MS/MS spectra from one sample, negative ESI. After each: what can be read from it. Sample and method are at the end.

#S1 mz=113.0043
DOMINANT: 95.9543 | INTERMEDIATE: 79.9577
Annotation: Likely inorganic or metal-containing ion. RT 65 s.

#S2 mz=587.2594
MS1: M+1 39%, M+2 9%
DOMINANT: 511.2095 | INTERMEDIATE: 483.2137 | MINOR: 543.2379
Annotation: Ranked ion formulas (unconfirmed): C24H43O16- 0.20. RT 65 s.

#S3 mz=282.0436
DOMINANT: 124.0075 [C2H6NO3S- loss of C10H6O2] 136.0074 [C3H6NO3S- loss of C9H6O2] 150.0209 [C7H4NO3- loss of C5H8O2S] 174.0575 [C10H8NO2- loss of C2H4O3S] | INTERMEDIATE: 41.9981 [CNO-] 79.9590 80.9649 [HO3S-] 119.9721 122.9752 [C2H3O4S- loss of C10H9NO] 192.0287 237.9909 | MINOR: 43.0031 44.9959 59.0150 [C2H3O2-] 61.9913 71.0180 81.9517 89.9623 106.9790 129.0562 [C6H9O3- loss of C6H3NO2S] 208.0312 242.0447
Annotation: Ion formula probably C12H12NO5S-. RT 66 s.

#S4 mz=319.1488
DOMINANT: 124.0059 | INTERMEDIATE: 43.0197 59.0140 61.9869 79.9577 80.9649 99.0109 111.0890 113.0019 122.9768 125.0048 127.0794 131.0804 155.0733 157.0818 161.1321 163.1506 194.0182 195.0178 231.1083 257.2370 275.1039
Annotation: Low-mass fragments fit 99.0109 C4H3O3-, 59.0140 C2H3O2-, 43.0197 C2H3O-. RT 66 s.

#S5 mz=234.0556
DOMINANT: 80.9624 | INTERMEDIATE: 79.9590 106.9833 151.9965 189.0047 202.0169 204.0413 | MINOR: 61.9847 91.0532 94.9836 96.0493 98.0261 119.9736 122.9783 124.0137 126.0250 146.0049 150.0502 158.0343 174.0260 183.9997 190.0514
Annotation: Low-mass fragments fit 98.0261 C4H4NO2-. RT 67 s.

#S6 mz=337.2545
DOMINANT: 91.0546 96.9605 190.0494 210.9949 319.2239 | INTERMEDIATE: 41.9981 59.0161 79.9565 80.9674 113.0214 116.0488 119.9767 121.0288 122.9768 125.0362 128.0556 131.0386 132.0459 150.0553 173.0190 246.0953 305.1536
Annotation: Unknown. RT 67 s.

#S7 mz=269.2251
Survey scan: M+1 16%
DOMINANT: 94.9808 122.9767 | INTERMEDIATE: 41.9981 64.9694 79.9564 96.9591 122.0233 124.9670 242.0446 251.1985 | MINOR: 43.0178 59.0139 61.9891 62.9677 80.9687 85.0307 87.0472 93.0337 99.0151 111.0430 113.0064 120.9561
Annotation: Low-mass fragments fit 87.0472 C4H7O2-, 85.0307 C4H5O2-, 59.0139 C2H3O2-, 43.0178 C2H3O-. RT 68 s.

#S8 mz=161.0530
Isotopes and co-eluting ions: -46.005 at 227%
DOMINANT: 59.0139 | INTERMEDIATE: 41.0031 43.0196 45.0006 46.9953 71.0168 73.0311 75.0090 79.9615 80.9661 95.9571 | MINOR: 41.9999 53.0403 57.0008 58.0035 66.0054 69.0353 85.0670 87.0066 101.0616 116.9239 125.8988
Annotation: Not annotated. RT 69 s.

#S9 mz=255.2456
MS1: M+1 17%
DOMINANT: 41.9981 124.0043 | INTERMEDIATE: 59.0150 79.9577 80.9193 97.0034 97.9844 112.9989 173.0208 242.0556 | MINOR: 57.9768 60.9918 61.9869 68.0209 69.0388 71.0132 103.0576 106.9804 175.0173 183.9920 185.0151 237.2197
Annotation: Unassigned. RT 69 s.

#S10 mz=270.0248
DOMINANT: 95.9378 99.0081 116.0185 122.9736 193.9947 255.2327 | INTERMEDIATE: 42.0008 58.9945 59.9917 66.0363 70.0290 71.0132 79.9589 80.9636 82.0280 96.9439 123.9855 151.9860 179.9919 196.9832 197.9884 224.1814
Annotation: Low-mass fragments fit 71.0132 C3H3O2-, 70.0290 C3H4NO-, 66.0363 C4H4N-. RT 69 s.

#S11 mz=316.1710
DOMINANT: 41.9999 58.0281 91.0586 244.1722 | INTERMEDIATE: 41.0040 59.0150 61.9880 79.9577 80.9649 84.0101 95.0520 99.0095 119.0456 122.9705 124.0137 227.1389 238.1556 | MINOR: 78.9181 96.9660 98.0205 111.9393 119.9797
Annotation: Low-mass fragments fit 84.0101 C3H2NO2-, 59.0150 C2H3O2-, 41.0040 C2HO-. RT 69 s.

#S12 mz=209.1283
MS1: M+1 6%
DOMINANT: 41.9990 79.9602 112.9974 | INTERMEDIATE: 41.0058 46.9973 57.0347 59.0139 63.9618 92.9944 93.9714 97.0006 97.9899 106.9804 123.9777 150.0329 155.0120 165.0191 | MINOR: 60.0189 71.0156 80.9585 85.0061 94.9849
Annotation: Low-mass fragments fit 71.0156 C3H3O2-, 59.0139 C2H3O2-, 57.0347 C3H5O-. RT 69 s.

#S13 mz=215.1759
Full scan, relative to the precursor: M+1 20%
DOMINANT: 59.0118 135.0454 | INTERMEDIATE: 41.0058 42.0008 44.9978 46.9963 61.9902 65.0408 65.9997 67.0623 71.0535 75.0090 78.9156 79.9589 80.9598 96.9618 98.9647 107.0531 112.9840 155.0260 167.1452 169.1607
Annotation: Not annotated. RT 69 s.

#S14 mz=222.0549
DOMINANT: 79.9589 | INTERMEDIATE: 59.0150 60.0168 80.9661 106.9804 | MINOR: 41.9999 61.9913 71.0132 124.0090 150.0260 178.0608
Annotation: Low-mass fragments fit 71.0132 C3H3O2-, 59.0150 C2H3O2-. RT 69 s.

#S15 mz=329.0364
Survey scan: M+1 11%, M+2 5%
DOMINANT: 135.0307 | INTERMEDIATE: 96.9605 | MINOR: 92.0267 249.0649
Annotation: Ranked ion formulas (unconfirmed): C11H13N4O4S2- 0.26. RT 70 s.

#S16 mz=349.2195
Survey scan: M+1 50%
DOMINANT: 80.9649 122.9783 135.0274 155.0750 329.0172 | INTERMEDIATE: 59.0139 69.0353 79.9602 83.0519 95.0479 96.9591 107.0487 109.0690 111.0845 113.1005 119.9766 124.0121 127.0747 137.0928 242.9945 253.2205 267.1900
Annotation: Low-mass fragments fit 59.0139 C2H3O2-. RT 70 s.

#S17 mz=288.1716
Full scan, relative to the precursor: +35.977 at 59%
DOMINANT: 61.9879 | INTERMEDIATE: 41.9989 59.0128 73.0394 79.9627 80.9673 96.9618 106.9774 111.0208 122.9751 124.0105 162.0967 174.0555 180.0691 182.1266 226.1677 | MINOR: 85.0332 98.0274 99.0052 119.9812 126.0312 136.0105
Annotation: Low-mass fragments fit 59.0128 C2H3O2-. Ranked ion formulas (unconfirmed): C14H27NO3P- 0.22. RT 70 s.

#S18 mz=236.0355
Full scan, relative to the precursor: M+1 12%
DOMINANT: 61.9879 79.9564 80.9648 [HO3S- loss of C6H9N3O2] 99.0066 | INTERMEDIATE: 46.9953 [CH3S- loss of C5H7N3O5] 96.0066 106.9818 [C2H3O3S- loss of C4H7N3O2] 176.0020 [C5H6NO4S- loss of CH4N2O] | MINOR: 45.9921 59.0128 71.0132 88.0056 [C2H2NO3- loss of C4H8N2O2S] 93.9740 94.9794 100.0426 [C4H6NO2- loss of C2H4N2O3S] 121.9937 [C2H4NO3S- loss of C4H6N2O2] 124.0089 [C2H6NO3S- loss of C4H4N2O2] 128.0364 [C5H6NO3- loss of CH4N2O2S] 150.0190 162.0179 [C3H4N3O5- loss of C3H6S] 166.0169 192.0675
Annotation: Ion formula probably C6H10N3O5S-. Another ion of the same compound would help confirm this. RT 71 s.

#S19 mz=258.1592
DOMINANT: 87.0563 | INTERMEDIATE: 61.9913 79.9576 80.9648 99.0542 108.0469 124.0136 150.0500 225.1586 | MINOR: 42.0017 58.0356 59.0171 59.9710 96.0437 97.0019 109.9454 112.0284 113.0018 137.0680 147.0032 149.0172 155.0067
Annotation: Low-mass fragments fit 87.0563 C3H7N2O-. Ranked ion formulas (unconfirmed): C15H20N3O- 0.19. The spectrum may be mixed. RT 71 s.

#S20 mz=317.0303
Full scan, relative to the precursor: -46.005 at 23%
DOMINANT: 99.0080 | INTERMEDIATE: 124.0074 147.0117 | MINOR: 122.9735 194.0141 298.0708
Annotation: Ranked ion formulas (unconfirmed): C11H8F3N4O2S- 0.17. RT 71 s.

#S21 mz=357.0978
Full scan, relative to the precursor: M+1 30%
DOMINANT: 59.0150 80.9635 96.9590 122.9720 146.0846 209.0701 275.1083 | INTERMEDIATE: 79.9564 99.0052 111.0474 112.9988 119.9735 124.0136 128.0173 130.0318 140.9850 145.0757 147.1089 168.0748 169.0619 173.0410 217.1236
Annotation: Low-mass fragments fit 111.0474 C6H7O2-, 59.0150 C2H3O2-. RT 71 s.

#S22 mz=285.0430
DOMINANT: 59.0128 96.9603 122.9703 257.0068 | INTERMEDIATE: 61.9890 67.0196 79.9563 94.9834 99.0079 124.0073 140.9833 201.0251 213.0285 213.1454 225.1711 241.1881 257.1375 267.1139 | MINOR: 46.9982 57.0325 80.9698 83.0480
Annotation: Ion formula probably C12H13O6S-. RT 72 s.

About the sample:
Species: Haliotis discus hannai
Acquired on: ABI Sciex 5600 TripleTOF
Acclimation: 30 °C for 62 days
Treatment: 31 °C acute heat for 3 hours
Material: hepatopancreas
Method: negative ion mode, HILIC
Sample metadata: heat exposure: group H exposure to 31°C for 3hours; chromatography: HILIC; Acquity UPLC BEH Amide (100 x 2.1mm, 1.7µm)
Dataset: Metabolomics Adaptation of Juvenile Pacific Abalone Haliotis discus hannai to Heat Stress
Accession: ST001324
